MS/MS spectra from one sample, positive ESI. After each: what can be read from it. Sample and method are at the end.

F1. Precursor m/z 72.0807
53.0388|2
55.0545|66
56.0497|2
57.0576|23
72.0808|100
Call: Ion C4H10N+, likely [M+H]+ of C4H9N; structure open. Retention 10.0 min.
Fragment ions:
  72.0808 C4H10N+ (precursor)
  55.0545 C4H7+ (loss of NH3)
Ranked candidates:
  Pyrrolidine, C1CCNC1 as [M+H]+, p=0.19
  1-amino-2-methylpropan-2-ol, CC(C)(O)CN as [M+H-H2O]+, p=0.05
  none of these, p=0.76

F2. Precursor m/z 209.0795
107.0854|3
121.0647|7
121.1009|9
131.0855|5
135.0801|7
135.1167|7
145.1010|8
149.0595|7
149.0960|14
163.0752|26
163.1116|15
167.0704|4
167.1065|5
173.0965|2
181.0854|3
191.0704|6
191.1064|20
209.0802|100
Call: Ion formula probably C11H13O4+. The call may need more than this one scan. Retention 10.0 min.
Fragment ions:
  209.0802 C11H13O4+ (precursor)
  191.0704 C11H11O3+ (loss of H2O)
  181.0854 C10H13O3+ (loss of CO)
  167.0704 C9H11O3+ (loss of C2H2O)
  163.0752 C10H11O2+ (loss of CH2O2)
  149.0595 C9H9O2+ (loss of C2H4O2)
  135.0801 C9H11O+ (loss of C2H2O3)
  131.0855 C10H11+ (loss of CH2O4)
  121.1009 C9H13+ (loss of C2O4)
  121.0647 C8H9O+ (loss of C3H4O3)
  107.0854 C8H11+ (loss of C3H2O4)

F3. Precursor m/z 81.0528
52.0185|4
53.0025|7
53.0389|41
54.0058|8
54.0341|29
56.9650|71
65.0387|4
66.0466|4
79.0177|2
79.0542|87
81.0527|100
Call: Formula: undetermined. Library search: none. Retention 10.0 min.

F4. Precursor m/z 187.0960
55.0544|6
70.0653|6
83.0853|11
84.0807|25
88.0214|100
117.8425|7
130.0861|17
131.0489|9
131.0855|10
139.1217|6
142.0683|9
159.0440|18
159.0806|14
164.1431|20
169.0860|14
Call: Precursor loses H2O to 169.0860. Fragments with one fitting formula: 169.0860 C9H13O3+, 130.0861 C6H12NO2+, 84.0807 C5H10N+, 83.0853 C6H11+, 70.0653 C4H8N+, 55.0544 C4H7+. Possible markers: 84.0807 (lysine or pipecolate immonium). Formula: undetermined. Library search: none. Retention 10.0 min.

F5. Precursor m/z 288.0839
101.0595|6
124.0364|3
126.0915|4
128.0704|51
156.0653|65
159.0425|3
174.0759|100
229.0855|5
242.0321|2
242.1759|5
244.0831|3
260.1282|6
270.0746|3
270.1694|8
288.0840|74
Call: Ion formula probably C13H15NNaO5+. This scan alone may not settle the call. Retention 10.0 min.
Fragment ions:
  288.0840 C13H15NNaO5+ (precursor)
  174.0759 C7H12NO4+ (loss of C6H3NaO)
  156.0653 C7H10NO3+ (loss of C6H5NaO2)
  128.0704 C6H10NO2+ (loss of C7H5NaO3)
  101.0595 C5H9O2+ (loss of C8H6NNaO3)
Ranked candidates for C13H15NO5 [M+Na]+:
  2-[2-(1,3-oxazolidin-2-yl)ethoxycarbonyl]benzoic acid, O=C(O)c1ccccc1C(=O)OCCC1NCCO1, p=0.16
  CCC1(O)CON(C(=O)c2ccccc2C(=O)O)C1, p=0.06
  2-(1-carboxybutylcarbamoyl)benzoic acid, CCCC(NC(=O)c1ccccc1C(=O)O)C(=O)O, p=0.04
  2-[(1-ethoxy-1-oxopropan-2-yl)carbamoyl]benzoic acid, CCOC(=O)C(C)NC(=O)c1ccccc1C(=O)O, p=0.03
  none of these, p=0.71

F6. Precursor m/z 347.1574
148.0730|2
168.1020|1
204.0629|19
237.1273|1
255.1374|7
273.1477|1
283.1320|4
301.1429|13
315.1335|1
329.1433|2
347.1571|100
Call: The ion is C16H24N2NaO5+. This scan alone may not settle the call. Retention 10.0 min.

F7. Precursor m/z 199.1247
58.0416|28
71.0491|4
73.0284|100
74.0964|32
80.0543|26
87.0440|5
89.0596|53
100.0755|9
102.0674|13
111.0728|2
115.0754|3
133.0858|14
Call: Fragments with one fitting formula: 74.0964 C4H12N+. Formula: undetermined. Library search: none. Retention 10.0 min.

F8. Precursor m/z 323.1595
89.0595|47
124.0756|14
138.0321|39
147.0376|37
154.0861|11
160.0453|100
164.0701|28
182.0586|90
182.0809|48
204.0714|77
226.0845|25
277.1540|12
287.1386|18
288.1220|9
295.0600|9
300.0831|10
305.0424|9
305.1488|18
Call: The ion is C16H23N2O5+. Another ion of the same compound would help confirm this. Retention 10.0 min.

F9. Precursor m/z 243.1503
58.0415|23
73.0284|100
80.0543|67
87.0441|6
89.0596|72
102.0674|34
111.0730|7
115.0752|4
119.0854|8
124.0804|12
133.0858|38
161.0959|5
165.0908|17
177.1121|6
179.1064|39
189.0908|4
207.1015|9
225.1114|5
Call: Fragments with one fitting formula: 119.0854 C9H11+. Formula: undetermined. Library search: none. Retention 10.0 min.

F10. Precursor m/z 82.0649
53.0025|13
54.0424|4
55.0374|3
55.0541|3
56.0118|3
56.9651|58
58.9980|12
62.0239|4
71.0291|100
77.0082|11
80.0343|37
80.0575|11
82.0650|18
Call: The ion is C5H8N+. Another ion of the same compound would help confirm this. Much of the strong signal is not assigned to this ion. Retention 10.0 min.

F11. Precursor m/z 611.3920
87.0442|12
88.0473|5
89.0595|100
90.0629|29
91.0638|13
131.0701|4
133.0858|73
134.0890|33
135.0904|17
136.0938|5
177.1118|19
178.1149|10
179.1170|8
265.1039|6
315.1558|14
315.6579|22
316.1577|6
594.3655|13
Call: Precursor loses NH3 to 594.3655. Fragments with one fitting formula: 133.0858 C6H13O3+, 89.0595 C4H9O2+, 87.0442 C4H7O2+. Possible markers: 133.0858 (polyethylene glycol unit), 89.0595 (polyethylene glycol unit). Formula: undetermined. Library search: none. Retention 10.0 min.

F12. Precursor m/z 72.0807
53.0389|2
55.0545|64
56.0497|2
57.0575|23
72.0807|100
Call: Ion C4H10N+, likely [M+H]+ of C4H9N; structure open. Retention 10.1 min.
Fragment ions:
  72.0807 C4H10N+ (precursor)
  55.0545 C4H7+ (loss of NH3)
Ranked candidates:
  Pyrrolidine, C1CCNC1 as [M+H]+, p=0.38
  1-amino-2-methylpropan-2-ol, CC(C)(O)CN as [M+H-H2O]+, p=0.05
  none of these, p=0.57

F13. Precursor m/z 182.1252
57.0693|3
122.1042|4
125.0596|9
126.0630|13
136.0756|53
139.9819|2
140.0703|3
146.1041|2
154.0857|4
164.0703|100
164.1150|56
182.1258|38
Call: The ion is C11H17O2+. What was isolated is the M+1 isotope of that ion. Retention 10.1 min.

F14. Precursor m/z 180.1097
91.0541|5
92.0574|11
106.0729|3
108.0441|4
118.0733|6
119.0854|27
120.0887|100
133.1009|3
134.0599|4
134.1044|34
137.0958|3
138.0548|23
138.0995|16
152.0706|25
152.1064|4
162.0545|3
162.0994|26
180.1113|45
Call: The ion is C11H15O2+. What was isolated is the M+1 isotope of that ion. Retention 10.1 min.

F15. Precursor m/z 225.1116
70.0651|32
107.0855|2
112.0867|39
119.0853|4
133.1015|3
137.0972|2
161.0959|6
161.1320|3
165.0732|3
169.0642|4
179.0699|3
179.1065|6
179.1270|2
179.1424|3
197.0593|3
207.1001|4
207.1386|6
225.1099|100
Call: Precursor loses CH2O2 to 179.1065, CH2O2 + H2O to 161.0959. Fragments with one fitting formula: 133.1015 C10H13+, 119.0853 C9H11+, 107.0855 C8H11+, 70.0651 C4H8N+. Possible markers: 70.0651 (proline immonium). Formula: undetermined. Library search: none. Retention 10.1 min.

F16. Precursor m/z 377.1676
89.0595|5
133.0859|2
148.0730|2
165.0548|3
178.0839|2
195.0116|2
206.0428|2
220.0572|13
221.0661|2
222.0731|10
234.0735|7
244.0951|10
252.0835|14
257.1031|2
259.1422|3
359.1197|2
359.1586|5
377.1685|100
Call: Fragments with one fitting formula: 133.0859 C6H13O3+, 89.0595 C4H9O2+. Possible markers: 89.0595 (polyethylene glycol unit). Tentative formulas, best first: C17H26N2NaO6+, score 0.22. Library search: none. Retention 10.1 min.

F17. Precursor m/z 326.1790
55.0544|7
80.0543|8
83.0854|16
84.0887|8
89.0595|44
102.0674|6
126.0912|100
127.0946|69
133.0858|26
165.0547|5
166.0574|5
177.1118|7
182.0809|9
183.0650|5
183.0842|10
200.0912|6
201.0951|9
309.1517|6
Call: Fragments with one fitting formula: 133.0858 C6H13O3+, 126.0912 C7H12NO+, 89.0595 C4H9O2+, 83.0854 C6H11+, 55.0544 C4H7+. Possible markers: 133.0858 (polyethylene glycol unit), 89.0595 (polyethylene glycol unit). Formula: undetermined. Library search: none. Retention 10.2 min.

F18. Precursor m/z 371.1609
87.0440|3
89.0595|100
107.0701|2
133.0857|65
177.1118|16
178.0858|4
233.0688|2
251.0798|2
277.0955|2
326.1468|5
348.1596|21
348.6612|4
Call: Fragments with one fitting formula: 133.0857 C6H13O3+, 89.0595 C4H9O2+. Possible markers: 133.0857 (polyethylene glycol unit), 89.0595 (polyethylene glycol unit). Formula: undetermined. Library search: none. Retention 10.2 min.

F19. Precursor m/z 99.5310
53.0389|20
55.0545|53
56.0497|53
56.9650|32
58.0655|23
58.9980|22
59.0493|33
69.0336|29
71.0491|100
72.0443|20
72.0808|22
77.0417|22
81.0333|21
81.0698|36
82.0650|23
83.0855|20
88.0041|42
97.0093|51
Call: Formula: undetermined. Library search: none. Retention 10.2 min.

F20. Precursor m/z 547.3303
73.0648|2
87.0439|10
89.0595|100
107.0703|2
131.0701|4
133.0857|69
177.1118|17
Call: [M+H]+ of C24H50O13, probably dodecaethylene glycol, OCCOCCOCCOCCOCCOCCOCCOCCOCCOCCOCCOCCO. Class: Organooxygen compounds. Retention 10.2 min.
Fragment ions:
  177.1118 C8H17O4+ from *CCOCCOCCOCCO
  133.0857 C6H13O3+ from *CCOCCOCCO
  89.0595 C4H9O2+ from *CCOCCO
  87.0439 C4H7O2+
Ranked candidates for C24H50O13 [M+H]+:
  dodecaethylene glycol, OCCOCCOCCOCCOCCOCCOCCOCCOCCOCCOCCOCCO, p=0.84
  none of these, p=0.16

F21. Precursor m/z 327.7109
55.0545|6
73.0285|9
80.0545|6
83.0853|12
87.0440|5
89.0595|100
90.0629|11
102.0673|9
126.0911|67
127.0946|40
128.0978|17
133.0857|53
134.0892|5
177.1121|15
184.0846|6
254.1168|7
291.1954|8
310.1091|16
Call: Fragments with one fitting formula: 126.0911 C7H12NO+, 89.0595 C4H9O2+, 83.0853 C6H11+, 73.0285 C3H5O2+, 55.0545 C4H7+. Possible markers: 89.0595 (polyethylene glycol unit). Formula: undetermined. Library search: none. Retention 10.2 min.

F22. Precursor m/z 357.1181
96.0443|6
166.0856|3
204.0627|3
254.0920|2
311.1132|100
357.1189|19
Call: Ion formula probably C17H17N4O5+. Retention 10.2 min.
Fragment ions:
  357.1189 C17H17N4O5+ (precursor)
  311.1132 C16H15N4O3+ (loss of CH2O2)
  96.0443 C5H6NO+

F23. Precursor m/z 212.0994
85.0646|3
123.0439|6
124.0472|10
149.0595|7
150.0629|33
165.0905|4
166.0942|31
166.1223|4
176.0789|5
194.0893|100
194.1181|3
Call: The ion is C11H15O4+. What was isolated is the M+1 isotope of that ion. Retention 10.2 min.

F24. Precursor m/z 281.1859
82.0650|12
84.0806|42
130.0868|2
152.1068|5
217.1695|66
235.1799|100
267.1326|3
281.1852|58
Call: Ion formula probably C15H25N2O3+. Retention 10.2 min.
Fragment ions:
  281.1852 C15H25N2O3+ (precursor)
  235.1799 C14H23N2O+ (loss of CH2O2)
  217.1695 C14H21N2+ (loss of CH2O2 + H2O)
  152.1068 C9H14NO+ (loss of C6H11NO2)
  84.0806 C5H10N+ (loss of C10H15NO3)
  82.0650 C5H8N+ (loss of C10H17NO3)

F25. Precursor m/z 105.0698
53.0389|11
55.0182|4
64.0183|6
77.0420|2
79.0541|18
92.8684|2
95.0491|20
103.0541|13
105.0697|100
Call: The ion is C8H9+. Retention 10.2 min.

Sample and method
Organism: Homo sapiens
Preparation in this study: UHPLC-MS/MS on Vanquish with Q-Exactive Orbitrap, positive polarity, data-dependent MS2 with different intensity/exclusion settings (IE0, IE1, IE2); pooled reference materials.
Run details: method: LC-MS/MS positive, data-dependent MS2 setting IE2; extract: wet; material: stool; treatment: vegan diet
Study: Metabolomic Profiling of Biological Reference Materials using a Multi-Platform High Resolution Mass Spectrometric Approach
